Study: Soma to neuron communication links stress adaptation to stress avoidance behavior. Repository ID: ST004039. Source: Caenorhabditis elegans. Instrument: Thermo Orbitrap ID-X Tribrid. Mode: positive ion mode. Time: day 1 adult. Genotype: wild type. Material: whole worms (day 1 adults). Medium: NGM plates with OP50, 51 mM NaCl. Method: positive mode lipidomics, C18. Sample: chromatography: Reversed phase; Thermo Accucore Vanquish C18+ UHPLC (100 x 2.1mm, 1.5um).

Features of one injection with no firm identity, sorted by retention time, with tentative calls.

{"id": 1, "precursor_mz": 874.5231, "charge": "1+", "retention_time_s": 225, "collision_energy": 30, "moz": [125.000,184.073,691.463], "abundance": [2.6,100.0,3.0], "ann": ["","C5H15NO4P+",""]}
-> Tentative composition C48H77NO11P+. Likely class: Glycerophospholipids. Estimated probability 0.68.

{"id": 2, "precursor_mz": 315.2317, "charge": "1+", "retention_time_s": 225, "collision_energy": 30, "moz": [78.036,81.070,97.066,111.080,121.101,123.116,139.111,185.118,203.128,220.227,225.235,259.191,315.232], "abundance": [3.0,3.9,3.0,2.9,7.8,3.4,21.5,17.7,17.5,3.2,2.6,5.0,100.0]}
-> Tentative composition C21H31O2+. The spectrum may be mixed.

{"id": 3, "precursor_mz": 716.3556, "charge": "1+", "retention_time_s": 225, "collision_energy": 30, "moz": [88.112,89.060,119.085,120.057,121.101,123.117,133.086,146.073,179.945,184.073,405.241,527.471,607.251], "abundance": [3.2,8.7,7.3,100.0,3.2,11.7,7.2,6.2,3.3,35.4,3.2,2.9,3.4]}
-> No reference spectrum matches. Tentative formulas, best first: C38H55NO10P+ 0.42. Small ions: 133.086 C6H13O3+, 119.085 C9H11+, 89.060 C4H9O2+.

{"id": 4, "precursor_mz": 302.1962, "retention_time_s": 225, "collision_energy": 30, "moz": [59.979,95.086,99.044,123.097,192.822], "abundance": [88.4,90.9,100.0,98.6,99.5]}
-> Tentative composition C15H28NO5+. Much of the strong signal is not assigned to this ion.

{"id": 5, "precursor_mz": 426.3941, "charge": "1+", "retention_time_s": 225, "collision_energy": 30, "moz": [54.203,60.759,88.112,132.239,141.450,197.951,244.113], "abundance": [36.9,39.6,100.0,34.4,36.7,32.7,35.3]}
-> Tentative composition C26H52NO3+. Much of the strong signal is not assigned to this ion.

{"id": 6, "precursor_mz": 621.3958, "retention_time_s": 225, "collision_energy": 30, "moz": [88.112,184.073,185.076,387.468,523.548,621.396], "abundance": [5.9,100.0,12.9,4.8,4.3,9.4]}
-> The ion is C31H59NO9P+. Likely class: Glycerophospholipids. The selected precursor is its M+1 isotope peak. Estimated probability 0.96.

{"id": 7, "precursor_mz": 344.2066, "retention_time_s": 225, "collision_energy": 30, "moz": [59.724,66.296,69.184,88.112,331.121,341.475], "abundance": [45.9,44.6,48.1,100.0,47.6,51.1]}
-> Tentative composition C17H30NO6+. This ion alone may not settle the call. Much of the strong signal is not assigned to this ion.

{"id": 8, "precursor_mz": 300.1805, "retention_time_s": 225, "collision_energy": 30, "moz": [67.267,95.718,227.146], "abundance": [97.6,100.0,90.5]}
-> Tentative composition C15H26NO5+. This ion alone may not settle the call. Much of the strong signal is not assigned to this ion.
